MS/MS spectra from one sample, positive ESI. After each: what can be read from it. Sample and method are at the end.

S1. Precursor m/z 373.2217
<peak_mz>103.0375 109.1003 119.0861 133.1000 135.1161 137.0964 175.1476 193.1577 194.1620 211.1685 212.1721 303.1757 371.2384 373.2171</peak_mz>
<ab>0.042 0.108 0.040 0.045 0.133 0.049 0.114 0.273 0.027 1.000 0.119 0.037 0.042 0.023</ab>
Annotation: [M+H]+ of C19H32O7; a weak lead is CC1=C(CCC(C)OC2OC(CO)C(O)C(O)C2O)C(C)(C)CC(=O)C1 or something close to it. Likely class: Fatty Acyls. Estimated probability 0.55. Elutes at 3.2 min.
Peak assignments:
- 109.1003: C8H13+
- 119.0861: C9H11+
- 133.1000: C10H13+
- 135.1161: C10H15+
- 137.0964: C9H13O+
- 175.1476: C13H19+
- 193.1577: C13H21O+
- 211.1685: C13H23O2+
- 373.2171: precursor
Chance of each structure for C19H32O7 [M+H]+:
- 0.55 CC1=C(CCC(C)OC2OC(CO)C(O)C(O)C2O)C(C)(C)CC(=O)C1
- 0.45 other

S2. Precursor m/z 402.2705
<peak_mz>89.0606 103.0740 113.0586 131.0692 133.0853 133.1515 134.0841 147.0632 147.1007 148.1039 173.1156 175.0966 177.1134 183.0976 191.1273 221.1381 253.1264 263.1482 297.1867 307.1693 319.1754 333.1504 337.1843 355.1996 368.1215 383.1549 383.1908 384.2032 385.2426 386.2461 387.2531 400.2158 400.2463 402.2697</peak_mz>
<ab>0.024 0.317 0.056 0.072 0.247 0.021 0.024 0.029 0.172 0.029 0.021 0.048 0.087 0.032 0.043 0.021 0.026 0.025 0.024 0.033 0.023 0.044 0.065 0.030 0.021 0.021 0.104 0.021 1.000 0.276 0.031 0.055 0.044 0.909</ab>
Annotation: [M+NH4]+ of C17H36O9; best candidate, uncertain: COCCOCCOCCOCCOCCOCCOCCOCCO. Estimated probability 0.50. Elutes at 2.8 min.
Peak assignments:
- 103.0740: C5H11O2+
- 113.0586: C6H9O2+
- 131.0692: C6H11O3+
- 133.0853: C6H13O3+
- 147.1007: C7H15O3+
- 175.0966: C8H15O4+
- 191.1273: C9H19O4+
- 385.2426: C17H37O9+
- 402.2697: precursor
Chance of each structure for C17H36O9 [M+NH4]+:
- 0.50 COCCOCCOCCOCCOCCOCCOCCOCCO
- 0.50 other

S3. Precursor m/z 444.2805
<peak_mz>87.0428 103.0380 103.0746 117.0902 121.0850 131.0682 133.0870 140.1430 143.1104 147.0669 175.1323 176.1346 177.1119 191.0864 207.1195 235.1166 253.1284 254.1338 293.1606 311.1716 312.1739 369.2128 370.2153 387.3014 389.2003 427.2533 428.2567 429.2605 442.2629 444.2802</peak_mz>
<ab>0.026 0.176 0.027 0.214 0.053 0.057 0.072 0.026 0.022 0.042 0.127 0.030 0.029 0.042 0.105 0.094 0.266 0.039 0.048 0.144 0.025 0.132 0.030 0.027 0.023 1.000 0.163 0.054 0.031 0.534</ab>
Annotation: Ion formula probably C19H42NO10+. Another ion of the same compound would help confirm this. Estimated probability 0.62. Elutes at 3.2 min.
Peak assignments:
- 103.0380: C4H7O3+
- 117.0902: C6H13O2+
- 121.0850: C5H13O3+
- 175.1323: C9H19O3+
- 191.0864: C15H11+
- 235.1166: C10H19O6+
- 253.1284: C10H21O7+
- 369.2128: C16H33O9+
- 427.2533: C19H39O10+
- 444.2802: precursor

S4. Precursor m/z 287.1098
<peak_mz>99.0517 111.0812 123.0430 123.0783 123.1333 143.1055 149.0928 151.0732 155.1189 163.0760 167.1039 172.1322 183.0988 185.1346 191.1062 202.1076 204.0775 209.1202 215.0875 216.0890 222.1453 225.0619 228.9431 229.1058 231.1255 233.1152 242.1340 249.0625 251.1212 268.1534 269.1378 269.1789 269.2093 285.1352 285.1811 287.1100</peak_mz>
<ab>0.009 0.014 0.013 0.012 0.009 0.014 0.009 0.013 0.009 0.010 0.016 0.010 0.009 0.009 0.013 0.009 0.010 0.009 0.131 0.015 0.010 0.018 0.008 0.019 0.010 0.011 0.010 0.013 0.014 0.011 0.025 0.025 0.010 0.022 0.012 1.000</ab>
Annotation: Ion formula probably C11H20NaO7+. Estimated probability 0.57. Elutes at 2.7 min.
Peak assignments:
- 111.0812: C7H11O+
- 123.0430: C7H7O2+
- 123.0783: C6H12NaO+
- 143.1055: C8H15O2+
- 149.0928: C8H14NaO+
- 151.0732: C7H12NaO2+
- 163.0760: C10H11O2+
- 167.1039: C8H16NaO2+
- 183.0988: C8H16NaO3+
- 215.0875: C8H16NaO5+
- 287.1100: precursor
Chance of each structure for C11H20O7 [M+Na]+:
- 0.15 COC(=O)CCOCCOCCOCCC(=O)O
- 0.85 other

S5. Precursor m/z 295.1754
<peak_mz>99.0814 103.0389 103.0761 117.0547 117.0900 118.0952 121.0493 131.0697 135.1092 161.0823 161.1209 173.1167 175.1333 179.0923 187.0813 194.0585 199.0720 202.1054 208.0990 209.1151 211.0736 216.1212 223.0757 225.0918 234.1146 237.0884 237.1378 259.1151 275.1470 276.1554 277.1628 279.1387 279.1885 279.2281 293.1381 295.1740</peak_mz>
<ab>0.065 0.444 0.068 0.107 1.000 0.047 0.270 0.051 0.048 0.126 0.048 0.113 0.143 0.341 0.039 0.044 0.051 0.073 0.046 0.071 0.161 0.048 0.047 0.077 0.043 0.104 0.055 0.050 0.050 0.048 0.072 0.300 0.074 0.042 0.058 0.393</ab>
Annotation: Ion C13H27O7+, likely [M+H]+ of C13H26O7; structure open. Estimated probability 0.81. Elutes at 2.9 min.
Peak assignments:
- 99.0814: C6H11O+
- 103.0389: C4H7O3+
- 103.0761: C5H11O2+
- 117.0547: C5H9O3+
- 117.0900: C6H13O2+
- 121.0493: C4H9O4+
- 131.0697: C6H11O3+
- 173.1167: C9H17O3+
- 175.1333: C9H19O3+
- 179.0923: C7H15O5+
- 277.1628: C13H25O6+
- 295.1740: precursor

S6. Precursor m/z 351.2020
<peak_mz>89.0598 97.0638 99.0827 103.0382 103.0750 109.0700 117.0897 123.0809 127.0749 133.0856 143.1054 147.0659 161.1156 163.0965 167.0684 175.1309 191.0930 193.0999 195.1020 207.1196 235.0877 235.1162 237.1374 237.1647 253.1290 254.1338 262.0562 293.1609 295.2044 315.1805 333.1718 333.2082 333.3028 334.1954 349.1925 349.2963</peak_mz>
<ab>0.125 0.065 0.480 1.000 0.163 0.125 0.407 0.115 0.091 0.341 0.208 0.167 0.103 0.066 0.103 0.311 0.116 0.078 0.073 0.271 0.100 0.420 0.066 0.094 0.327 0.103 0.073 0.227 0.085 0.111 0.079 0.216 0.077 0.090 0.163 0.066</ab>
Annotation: Precursor loses 2 H2O to 315.1805. Fragments with one fitting formula: 123.0809 C8H11O+, 103.0382 C4H7O3+, 89.0598 C4H9O2+. Elutes at 3.5 min.

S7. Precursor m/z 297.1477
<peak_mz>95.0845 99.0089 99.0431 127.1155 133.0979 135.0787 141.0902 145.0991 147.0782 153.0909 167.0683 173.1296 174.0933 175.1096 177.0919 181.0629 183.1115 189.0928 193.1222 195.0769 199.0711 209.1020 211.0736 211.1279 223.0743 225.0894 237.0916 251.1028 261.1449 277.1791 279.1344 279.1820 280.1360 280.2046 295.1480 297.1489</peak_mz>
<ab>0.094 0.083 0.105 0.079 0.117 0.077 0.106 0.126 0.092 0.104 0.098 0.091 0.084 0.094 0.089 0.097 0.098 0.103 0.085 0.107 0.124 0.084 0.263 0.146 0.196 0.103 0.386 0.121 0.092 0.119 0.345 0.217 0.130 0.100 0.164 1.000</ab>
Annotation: Ion formula C19H21O3+; adduct and structure open. Elutes at 3.5 min.

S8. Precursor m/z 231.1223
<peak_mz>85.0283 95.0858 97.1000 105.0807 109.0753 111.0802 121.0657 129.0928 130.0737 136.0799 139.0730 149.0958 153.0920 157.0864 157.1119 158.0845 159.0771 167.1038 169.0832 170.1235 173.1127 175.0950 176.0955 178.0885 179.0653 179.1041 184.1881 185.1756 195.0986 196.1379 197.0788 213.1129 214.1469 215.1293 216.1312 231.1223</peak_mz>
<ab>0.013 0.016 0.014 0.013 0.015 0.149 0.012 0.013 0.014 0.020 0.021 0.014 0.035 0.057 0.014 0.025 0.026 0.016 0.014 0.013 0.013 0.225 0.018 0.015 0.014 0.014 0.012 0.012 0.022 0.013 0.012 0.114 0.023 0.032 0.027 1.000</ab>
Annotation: Ion formula probably C11H19O5+. Estimated probability 0.86. Elutes at 2.6 min.
Peak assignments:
- 85.0283: C4H5O2+
- 95.0858: C7H11+
- 97.1000: C7H13+
- 111.0802: C7H11O+
- 121.0657: C8H9O+
- 149.0958: C10H13O+
- 157.0864: C8H13O3+
- 175.0950: C8H15O4+
- 213.1129: C11H17O4+
- 231.1223: precursor

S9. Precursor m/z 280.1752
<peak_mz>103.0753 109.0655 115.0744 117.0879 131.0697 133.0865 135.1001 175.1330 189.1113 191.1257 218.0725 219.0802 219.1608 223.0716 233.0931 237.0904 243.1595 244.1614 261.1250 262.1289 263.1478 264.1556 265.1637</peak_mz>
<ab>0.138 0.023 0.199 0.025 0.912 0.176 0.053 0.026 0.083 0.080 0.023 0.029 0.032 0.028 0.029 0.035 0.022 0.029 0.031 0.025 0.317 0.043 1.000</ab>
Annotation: Ion C12H26NO6+, likely [M+NH4]+ of C12H22O6; structure open. Estimated probability 0.95. Elutes at 2.9 min.
Peak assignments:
- 103.0753: C5H11O2+
- 115.0744: C6H11O2+
- 131.0697: C6H11O3+
- 133.0865: C6H13O3+
- 135.1001: C6H15O3+
- 189.1113: C9H17O4+
- 263.1478: C12H23O6+

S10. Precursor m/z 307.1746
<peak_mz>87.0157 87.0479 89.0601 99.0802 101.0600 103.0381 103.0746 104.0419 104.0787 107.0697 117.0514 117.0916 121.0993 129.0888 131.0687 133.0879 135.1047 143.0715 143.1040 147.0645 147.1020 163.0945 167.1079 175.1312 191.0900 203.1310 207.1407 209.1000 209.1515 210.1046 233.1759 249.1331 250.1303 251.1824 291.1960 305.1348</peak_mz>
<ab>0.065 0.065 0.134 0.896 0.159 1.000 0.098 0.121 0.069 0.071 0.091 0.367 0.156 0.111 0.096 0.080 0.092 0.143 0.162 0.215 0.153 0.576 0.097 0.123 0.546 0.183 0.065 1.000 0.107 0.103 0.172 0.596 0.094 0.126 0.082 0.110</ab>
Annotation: Ion C14H27O7+, likely [M+H]+ of C14H26O7; structure open. Estimated probability 0.86. Elutes at 3.3 min.
Peak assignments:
- 89.0601: C4H9O2+
- 99.0802: C6H11O+
- 101.0600: C5H9O2+
- 103.0381: C4H7O3+
- 103.0746: C5H11O2+
- 107.0697: C4H11O3+
- 117.0916: C6H13O2+
- 147.0645: C6H11O4+
- 147.1020: C7H15O3+
- 175.1312: C9H19O3+
- 191.0900: C8H15O5+
- 209.1000: C8H17O6+
- 233.1759: C12H25O4+
- 249.1331: C11H21O6+

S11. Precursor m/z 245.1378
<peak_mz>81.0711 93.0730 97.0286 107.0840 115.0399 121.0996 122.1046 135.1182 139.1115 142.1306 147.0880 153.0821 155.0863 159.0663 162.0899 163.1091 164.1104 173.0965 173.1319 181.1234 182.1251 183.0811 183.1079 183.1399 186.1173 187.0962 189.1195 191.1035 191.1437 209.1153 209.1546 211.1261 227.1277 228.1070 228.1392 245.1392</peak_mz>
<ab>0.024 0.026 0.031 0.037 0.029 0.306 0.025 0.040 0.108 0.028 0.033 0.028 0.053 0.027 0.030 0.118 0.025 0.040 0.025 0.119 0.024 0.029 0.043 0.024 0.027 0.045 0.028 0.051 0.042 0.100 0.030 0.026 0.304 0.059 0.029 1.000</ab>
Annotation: Ion formula C12H21O5+; adduct and structure open. Estimated probability 0.97. Elutes at 3.3 min.
Peak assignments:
- 97.0286: C5H5O2+
- 115.0399: C5H7O3+
- 139.1115: C9H15O+
- 155.0863: C12H11+
- 173.0965: C12H13O+
- 181.1234: C11H17O2+
- 187.0962: C9H15O4+
- 209.1153: C12H17O3+
- 227.1277: C12H19O4+
- 245.1392: precursor

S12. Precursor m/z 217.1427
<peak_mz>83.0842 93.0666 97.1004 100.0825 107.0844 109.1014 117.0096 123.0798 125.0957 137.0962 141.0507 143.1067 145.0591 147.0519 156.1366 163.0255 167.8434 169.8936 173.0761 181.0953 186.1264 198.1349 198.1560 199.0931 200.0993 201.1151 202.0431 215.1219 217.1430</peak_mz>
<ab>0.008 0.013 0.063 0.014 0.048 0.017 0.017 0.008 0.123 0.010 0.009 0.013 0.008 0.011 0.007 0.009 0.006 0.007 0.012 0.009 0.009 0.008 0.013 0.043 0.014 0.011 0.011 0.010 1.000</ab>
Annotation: Ion C11H21O4+, likely [M+H]+ of C11H20O4; structure open. Estimated probability 0.86. Elutes at 2.6 min.
Peak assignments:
- 83.0842: C6H11+
- 97.1004: C7H13+
- 107.0844: C8H11+
- 109.1014: C8H13+
- 123.0798: C8H11O+
- 125.0957: C8H13O+
- 137.0962: C9H13O+
- 143.1067: C8H15O2+
- 217.1430: precursor
Chance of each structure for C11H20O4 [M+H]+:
- 0.10 Dimethyl azelate, COC(=O)CCCCCCCC(=O)OC
- 0.90 other

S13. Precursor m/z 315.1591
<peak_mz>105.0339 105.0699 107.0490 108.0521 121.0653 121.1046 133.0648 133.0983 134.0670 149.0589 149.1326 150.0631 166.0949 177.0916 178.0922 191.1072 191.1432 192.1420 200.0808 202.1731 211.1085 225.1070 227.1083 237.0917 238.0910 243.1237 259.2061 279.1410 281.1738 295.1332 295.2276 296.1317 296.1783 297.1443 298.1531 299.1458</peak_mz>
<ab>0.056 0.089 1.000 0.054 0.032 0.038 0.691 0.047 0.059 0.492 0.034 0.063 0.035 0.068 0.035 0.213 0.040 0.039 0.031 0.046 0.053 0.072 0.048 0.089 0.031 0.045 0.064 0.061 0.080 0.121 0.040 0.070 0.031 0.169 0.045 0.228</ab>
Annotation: Likely Platyphyllonol, O=C(CCc1ccc(O)cc1)CC(O)CCc1ccc(O)cc1 or a close isomer (C19H22O4, [M+H]+). Likely class: Diarylheptanoids. Estimated probability 0.80. Elutes at 3.4 min.
Peak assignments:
- 105.0339: C7H5O+
- 105.0699: C8H9+
- 107.0490: C7H7O+
- 133.0648: C9H9O+
- 149.0589: C9H9O2+
- 177.0916: C11H13O2+
- 191.1072: C12H15O2+
- 191.1432: C13H19O+
- 237.0917: C16H13O2+
Chance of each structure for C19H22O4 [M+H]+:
- 0.35 Platyphyllonol, O=C(CCc1ccc(O)cc1)CC(O)CCc1ccc(O)cc1
- 0.65 other

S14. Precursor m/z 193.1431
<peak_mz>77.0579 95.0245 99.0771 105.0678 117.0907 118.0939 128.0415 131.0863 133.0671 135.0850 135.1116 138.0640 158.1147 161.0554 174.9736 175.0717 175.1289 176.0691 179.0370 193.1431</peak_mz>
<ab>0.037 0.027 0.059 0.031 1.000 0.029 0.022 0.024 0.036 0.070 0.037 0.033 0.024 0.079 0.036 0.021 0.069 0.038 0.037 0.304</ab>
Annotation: Ion formula probably C9H21O4+. A better scan would help confirm this. Estimated probability 0.78. Elutes at 2.3 min.
Peak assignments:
- 117.0907: C6H13O2+
- 193.1431: precursor

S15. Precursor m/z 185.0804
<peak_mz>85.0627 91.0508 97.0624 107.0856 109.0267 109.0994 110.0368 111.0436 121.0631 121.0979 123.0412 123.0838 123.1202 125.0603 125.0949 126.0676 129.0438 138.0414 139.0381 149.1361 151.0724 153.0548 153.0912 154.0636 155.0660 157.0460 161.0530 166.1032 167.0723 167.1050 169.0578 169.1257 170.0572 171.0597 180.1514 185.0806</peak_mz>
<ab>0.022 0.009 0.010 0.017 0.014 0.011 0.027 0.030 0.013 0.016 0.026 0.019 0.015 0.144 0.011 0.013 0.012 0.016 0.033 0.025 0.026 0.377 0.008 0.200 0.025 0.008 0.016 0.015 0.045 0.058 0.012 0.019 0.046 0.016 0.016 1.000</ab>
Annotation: Likely 3,4,5-Trimethoxyphenol, COc1cc(O)cc(OC)c1OC or a close isomer (C9H12O4, [M+H]+). Likely class: Phenols. A better scan would help confirm this. Estimated probability 0.74. Elutes at 2.2 min.
Peak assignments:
- 107.0856: C8H11+
- 111.0436: C6H7O2+
- 125.0603: C7H9O2+
- 139.0381: C7H7O3+
- 153.0548: C8H9O3+
- 170.0572: C8H10O4+•
- 185.0806: precursor
Chance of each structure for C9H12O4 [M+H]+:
- 0.31 3,4,5-Trimethoxyphenol, COc1cc(O)cc(OC)c1OC
- 0.14 2,4,5-trimethoxyphenol, COc1cc(OC)c(OC)cc1O
- 0.04 2,3,5-trimethoxyphenol, COc1cc(O)c(OC)c(OC)c1
- 0.04 2,4,6-Trimethoxyphenol, COc1cc(OC)c(O)c(OC)c1
- 0.47 other

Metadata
Species named by the depositors: Homo sapiens
Acquired on: maXis
Preparation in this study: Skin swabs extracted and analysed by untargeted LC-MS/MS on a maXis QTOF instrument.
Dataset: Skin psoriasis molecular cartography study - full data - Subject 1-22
